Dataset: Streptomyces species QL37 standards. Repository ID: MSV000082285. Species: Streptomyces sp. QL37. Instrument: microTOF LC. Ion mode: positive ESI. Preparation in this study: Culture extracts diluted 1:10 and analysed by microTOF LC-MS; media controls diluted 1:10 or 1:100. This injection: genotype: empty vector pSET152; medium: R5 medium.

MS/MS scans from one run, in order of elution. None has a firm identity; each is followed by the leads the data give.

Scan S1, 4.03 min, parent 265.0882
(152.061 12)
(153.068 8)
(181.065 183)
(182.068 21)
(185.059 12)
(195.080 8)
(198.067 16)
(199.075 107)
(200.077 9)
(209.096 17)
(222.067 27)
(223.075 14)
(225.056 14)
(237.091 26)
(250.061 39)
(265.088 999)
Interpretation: Reads as calcium adduct ion (CaC11H17N2O3+).

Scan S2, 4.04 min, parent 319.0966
(232.080 104)
(245.089 64)
(247.077 50) <C17H11O2+>
(248.085 192)
(259.075 166) <C18H11O2+>
(260.081 146)
(261.086 69)
(273.087 160)
(274.090 55)
(275.102 225)
(276.085 157)
(278.088 60)
(279.099 314)
(288.080 62)
(290.115 153)
(291.101 999) <C19H15O3+>
(292.106 236)
(303.104 377)
(304.092 64)
(316.101 180)
(317.096 80)
(319.099 82)
Interpretation: Ion formula probably C20H15O4+. This scan alone may not settle the call.

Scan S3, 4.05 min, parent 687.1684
(265.086 785)
(266.090 205)
(278.094 246)
(279.096 90)
(291.099 161) <C19H15O3+>
(302.092 111)
(303.109 131)
(317.103 185)
(319.098 96)
(320.106 250)
(323.071 169)
(338.109 92)
(345.104 91)
(349.053 999)
(350.057 198)
(351.068 137)
(379.244 99)
(594.154 97)
(627.144 257) <C38H27O7S+>
(651.145 152) <C40H27O7S+>
(669.155 278) <C40H29O8S+>
(670.161 229)
Interpretation: Likely formula C40H30O9S ([M+H]+, ion C40H31O9S+). This scan alone may not settle the call.
Possible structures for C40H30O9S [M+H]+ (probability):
  Thioangucycline E, COc1cccc2c1C(=O)c1c(Sc3cc4c(c5c3C(O)c3c(OC)cccc3C5=O)C(=O)CC(C)(O)C4)cc3cc(C)cc(O)c3c1C2=O (30%)
  other (70%)

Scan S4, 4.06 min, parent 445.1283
(109.063 63) <C5H10NaO+>
(136.075 88)
(195.140 161)
(255.164 76)
(265.101 70)
(279.104 152) <C18H15O3+>
(291.104 999) <C19H15O3+>
(292.109 292)
(293.123 103)
(303.101 201)
(316.100 65)
(317.081 137)
(319.105 63)
(320.108 98)
(321.114 100) <C20H17O4+>
(331.096 122)
(343.092 684) <C20H16NaO4+>
(344.095 212)
(359.088 81)
(386.167 71)
(409.097 84)
(442.273 70)
Interpretation: Ion formula probably C24H22NaO7+. Another ion of the same compound would help confirm this.

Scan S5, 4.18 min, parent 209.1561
(93.067 31)
(95.083 35)
(97.061 28)
(105.069 64) <C8H9+>
(107.084 93) <C8H11+>
(111.081 36) <C7H11O+>
(119.085 23) <C9H11+>
(121.100 132) <C9H13+>
(122.106 33)
(123.110 35)
(133.098 22)
(135.113 29)
(136.088 17)
(139.106 18)
(147.115 35) <C11H15+>
(149.128 36)
(153.088 59)
(165.126 18) <C11H17O+>
(179.106 55) <C11H15O2+>
(193.125 79)
(194.131 116)
(209.156 999) <C13H21O2+ precursor>
Interpretation: Ion formula probably C13H21O2+. This scan alone may not settle the call.
Possible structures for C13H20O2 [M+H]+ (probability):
  CC(=O)C=CC12OC1(C)CCCC2(C)C (20%)
  CC(=O)OC1CC(C)C2C=CCC2C1C (8%)
  CC(=O)OC1CC(C)C2CC=CC2C1C (7%)
  other (65%)

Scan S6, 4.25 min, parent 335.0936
(163.037 132) <C9H7O3+>
(172.050 111)
(261.097 85)
(264.081 89)
(273.098 97)
(276.078 158)
(277.087 87) <C18H13O3+>
(289.085 208) <C19H13O3+>
(290.097 97)
(291.098 167) <C19H15O3+>
(292.075 591)
(293.091 100)
(299.079 83)
(304.078 93)
(307.098 999) <C19H15O4+>
(308.102 320)
(316.097 92)
(317.083 151) <C20H13O4+>
(318.093 97)
(319.094 235)
(320.073 281)
(335.093 809) <C20H15O5+ precursor>
Interpretation: Likely formula C20H14O5 ([M+H]+, ion C20H15O5+).

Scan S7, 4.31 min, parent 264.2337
(91.050 182)
(93.068 460)
(95.080 160)
(107.084 299) <C8H11+>
(109.099 287)
(117.072 59)
(119.084 46) <C9H11+>
(120.084 68)
(121.099 999) <C9H13+>
(122.106 276)
(123.116 134) <C9H15+>
(130.122 102) <C7H16NO+>
(135.118 163) <C10H15+>
(137.130 55)
(149.132 318) <C11H17+>
(163.149 113) <C12H19+>
(175.027 59)
(203.177 40) <C15H23+>
(205.192 159)
(250.159 65)
(264.234 77) <C17H30NO+ precursor>
Interpretation: Ion formula probably C17H30NO+. This scan alone may not settle the call.

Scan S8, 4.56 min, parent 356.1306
(129.041 24)
(163.101 19)
(200.064 29)
(278.085 18)
(291.100 35) <C19H15O3+>
(292.098 22) <C18H14NO3+>
(296.096 23)
(308.074 26)
(309.092 18) <C22H13O2+>
(310.117 23)
(311.091 34)
(312.092 27)
(313.112 22)
(318.109 45) <C20H16NO3+>
(319.105 21)
(323.096 123)
(324.102 146) <C22H14NO2+>
(325.105 36)
(340.099 170) <C22H14NO3+>
(341.106 455)
(342.107 88)
(356.131 999) <C23H18NO3+ precursor>
Interpretation: Ion formula probably C23H18NO3+.

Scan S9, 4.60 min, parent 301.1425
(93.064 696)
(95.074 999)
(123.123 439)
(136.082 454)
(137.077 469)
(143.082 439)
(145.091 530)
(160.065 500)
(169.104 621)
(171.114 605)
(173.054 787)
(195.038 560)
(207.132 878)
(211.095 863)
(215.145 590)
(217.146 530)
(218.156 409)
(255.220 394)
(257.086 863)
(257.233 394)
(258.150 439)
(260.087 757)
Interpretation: Ion formula C16H22NaO4+; adduct and structure open. Another ion of the same compound would help confirm this.

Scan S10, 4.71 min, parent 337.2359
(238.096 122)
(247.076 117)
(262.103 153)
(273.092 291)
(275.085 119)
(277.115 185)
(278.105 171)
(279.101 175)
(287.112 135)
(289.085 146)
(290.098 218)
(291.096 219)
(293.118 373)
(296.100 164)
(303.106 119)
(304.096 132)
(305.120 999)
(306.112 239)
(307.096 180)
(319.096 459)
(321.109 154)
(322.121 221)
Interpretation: Ion formula probably C18H34NaO4+. Another ion of the same compound would help confirm this. Much of the strong signal is not assigned to this ion.

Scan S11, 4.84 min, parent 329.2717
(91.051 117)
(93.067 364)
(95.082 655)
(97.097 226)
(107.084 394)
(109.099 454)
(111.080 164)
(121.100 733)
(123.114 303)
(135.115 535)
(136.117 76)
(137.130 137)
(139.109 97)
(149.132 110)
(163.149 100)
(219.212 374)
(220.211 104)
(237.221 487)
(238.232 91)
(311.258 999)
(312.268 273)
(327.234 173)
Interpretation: Ion formula C19H37O4+; adduct and structure open. This scan alone may not settle the call. Much of the strong signal is not assigned to this ion.

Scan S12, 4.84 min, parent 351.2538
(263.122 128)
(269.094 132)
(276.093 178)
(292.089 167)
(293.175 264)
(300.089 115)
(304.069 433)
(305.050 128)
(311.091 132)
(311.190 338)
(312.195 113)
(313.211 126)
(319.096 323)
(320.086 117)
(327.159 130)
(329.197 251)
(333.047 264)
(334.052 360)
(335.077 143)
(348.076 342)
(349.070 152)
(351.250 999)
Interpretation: Ion formula C19H36NaO4+; adduct and structure open. Another ion of the same compound would help confirm this. Much of the strong signal is not assigned to this ion.

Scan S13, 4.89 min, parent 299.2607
(89.058 39)
(91.061 25)
(92.052 23)
(95.082 283)
(96.093 17)
(97.097 34)
(103.073 17)
(105.066 21)
(107.083 56)
(109.101 232) <C8H13+>
(117.089 15)
(123.109 44)
(133.099 16)
(165.120 25)
(201.191 23)
(240.275 37)
(241.282 24)
(243.230 215) <C15H31O2+>
(244.233 32)
(261.241 50) <C15H33O3+>
(281.068 23)
(299.259 999) <C18H35O3+ precursor>
Interpretation: Likely formula C18H34O3 ([M+H]+, ion C18H35O3+).

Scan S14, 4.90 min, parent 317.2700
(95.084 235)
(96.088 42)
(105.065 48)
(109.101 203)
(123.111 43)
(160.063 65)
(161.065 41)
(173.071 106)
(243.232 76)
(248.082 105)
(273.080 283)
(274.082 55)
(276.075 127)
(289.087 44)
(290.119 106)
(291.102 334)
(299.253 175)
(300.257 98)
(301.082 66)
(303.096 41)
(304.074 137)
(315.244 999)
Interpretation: Ion formula C18H37O4+; adduct and structure open. This scan alone may not settle the call. Much of the strong signal is not assigned to this ion.

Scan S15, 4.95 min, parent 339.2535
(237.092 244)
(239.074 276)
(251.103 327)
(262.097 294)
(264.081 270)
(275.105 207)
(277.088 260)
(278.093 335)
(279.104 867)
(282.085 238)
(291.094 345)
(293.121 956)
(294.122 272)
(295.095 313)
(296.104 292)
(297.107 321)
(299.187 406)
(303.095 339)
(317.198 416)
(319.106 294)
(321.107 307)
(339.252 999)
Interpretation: Ion formula C18H36NaO4+; adduct and structure open. Another ion of the same compound would help confirm this. Much of the strong signal is not assigned to this ion.
